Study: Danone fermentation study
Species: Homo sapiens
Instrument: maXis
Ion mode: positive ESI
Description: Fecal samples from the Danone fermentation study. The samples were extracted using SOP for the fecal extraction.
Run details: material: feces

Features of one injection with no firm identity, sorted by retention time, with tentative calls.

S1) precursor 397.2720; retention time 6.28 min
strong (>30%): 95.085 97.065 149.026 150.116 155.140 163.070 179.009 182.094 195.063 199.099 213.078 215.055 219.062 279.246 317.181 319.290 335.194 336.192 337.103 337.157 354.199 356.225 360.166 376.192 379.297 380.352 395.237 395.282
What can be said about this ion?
The ion is C24H38NaO3+. Another ion of the same compound would help confirm this.

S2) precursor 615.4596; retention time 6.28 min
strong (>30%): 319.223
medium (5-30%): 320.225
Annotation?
Tentative composition C36H64NaO6+. This scan alone may not settle the call.
Peak formulas, by exact mass: 319.223 C18H32NaO3+

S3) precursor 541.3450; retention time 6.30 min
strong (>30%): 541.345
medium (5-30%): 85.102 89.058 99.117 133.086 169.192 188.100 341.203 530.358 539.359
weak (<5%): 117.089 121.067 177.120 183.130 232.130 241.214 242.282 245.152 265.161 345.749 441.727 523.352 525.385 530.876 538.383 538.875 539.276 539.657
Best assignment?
By mass alone: 133.086 C6H13O3+, 99.117 C7H15+. Often a marker: 133.086 (polyethylene glycol unit); isomers are possible.

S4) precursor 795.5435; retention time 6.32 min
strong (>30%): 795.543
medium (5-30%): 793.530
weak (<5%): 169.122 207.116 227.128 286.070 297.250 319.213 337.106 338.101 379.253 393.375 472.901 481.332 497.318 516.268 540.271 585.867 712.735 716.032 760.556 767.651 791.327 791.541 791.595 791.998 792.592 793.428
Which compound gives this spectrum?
Tentative composition C39H80NaO14+. Another ion of the same compound would help confirm this.

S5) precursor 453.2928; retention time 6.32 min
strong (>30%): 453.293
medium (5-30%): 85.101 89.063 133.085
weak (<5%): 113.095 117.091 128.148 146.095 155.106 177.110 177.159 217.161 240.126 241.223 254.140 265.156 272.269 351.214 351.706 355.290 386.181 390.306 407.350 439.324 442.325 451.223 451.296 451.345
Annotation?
By mass alone: 155.106 C9H15O2+, 117.091 C6H13O2+, 85.101 C6H13+.

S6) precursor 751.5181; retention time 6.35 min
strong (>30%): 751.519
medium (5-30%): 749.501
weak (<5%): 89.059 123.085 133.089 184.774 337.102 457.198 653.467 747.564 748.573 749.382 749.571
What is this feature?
Tentative composition C37H76NaO13+. Another ion of the same compound would help confirm this.

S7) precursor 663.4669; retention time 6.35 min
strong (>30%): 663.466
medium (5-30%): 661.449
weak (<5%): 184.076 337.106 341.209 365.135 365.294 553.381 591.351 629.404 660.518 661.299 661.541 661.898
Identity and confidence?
Tentative composition C33H68NaO11+. Another ion of the same compound would help confirm this.

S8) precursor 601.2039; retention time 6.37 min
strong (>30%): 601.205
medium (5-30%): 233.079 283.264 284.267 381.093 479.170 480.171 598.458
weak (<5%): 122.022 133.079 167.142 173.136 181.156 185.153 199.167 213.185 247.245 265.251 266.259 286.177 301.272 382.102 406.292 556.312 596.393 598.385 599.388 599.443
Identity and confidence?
Tentative composition C32H34NaO10+. This scan alone may not settle the call.

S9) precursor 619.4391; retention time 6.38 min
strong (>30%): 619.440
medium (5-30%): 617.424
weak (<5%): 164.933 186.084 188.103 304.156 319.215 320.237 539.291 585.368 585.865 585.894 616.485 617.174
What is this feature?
Tentative composition C31H64NaO10+. Another ion of the same compound would help confirm this.

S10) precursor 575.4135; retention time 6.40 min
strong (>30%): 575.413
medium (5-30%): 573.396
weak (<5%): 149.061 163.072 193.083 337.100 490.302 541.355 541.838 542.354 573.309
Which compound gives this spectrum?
Tentative composition C29H60NaO9+. Another ion of the same compound would help confirm this.

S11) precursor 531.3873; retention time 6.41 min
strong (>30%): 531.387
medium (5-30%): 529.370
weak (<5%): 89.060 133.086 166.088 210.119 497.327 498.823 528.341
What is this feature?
Tentative composition C27H56NaO8+. Another ion of the same compound would help confirm this.

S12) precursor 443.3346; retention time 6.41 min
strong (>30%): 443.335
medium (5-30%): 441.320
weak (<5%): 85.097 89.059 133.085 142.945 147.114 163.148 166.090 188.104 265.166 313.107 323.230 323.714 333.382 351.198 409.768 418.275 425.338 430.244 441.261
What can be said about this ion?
By mass alone: 163.148 C12H19+, 89.059 C4H9O2+.

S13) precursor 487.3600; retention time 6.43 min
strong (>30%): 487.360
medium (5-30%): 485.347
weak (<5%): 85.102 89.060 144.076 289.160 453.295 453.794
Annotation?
Tentative composition C25H52NaO7+. Another ion of the same compound would help confirm this.

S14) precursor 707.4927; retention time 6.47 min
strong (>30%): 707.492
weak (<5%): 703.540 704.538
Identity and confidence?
Tentative composition C35H72NaO12+. Another ion of the same compound would help confirm this.

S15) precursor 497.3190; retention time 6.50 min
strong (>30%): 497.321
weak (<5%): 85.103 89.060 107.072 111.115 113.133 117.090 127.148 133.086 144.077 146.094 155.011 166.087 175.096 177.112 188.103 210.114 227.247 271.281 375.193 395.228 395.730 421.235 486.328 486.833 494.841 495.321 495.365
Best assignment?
By mass alone: 133.086 C6H13O3+, 127.148 C9H19+, 89.060 C4H9O2+. Often a marker: 133.086 (polyethylene glycol unit), 89.060 (polyethylene glycol unit); isomers are possible.

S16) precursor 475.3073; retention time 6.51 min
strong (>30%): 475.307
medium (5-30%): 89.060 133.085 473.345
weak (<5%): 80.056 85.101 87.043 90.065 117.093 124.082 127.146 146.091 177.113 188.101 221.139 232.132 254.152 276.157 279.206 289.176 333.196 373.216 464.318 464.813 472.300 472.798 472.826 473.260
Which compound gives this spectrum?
By mass alone: 146.091 C5H12N3O2+, 87.043 C4H7O2+, 85.101 C6H13+.

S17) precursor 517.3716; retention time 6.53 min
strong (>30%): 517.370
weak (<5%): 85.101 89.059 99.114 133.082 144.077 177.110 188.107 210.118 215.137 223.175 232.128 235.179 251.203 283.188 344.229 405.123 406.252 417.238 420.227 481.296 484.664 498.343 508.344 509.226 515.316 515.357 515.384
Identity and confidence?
Tentative composition C26H54NaO8+. This scan alone may not settle the call.

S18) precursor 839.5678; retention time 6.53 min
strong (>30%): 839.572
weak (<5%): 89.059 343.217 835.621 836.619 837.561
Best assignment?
Tentative composition C41H84NaO15+. Another ion of the same compound would help confirm this.

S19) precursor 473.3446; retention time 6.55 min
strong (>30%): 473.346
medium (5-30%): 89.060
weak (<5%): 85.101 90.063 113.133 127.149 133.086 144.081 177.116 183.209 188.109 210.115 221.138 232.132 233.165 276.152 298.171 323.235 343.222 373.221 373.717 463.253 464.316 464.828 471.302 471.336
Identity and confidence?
Tentative composition C24H50NaO7+. This scan alone may not settle the call.
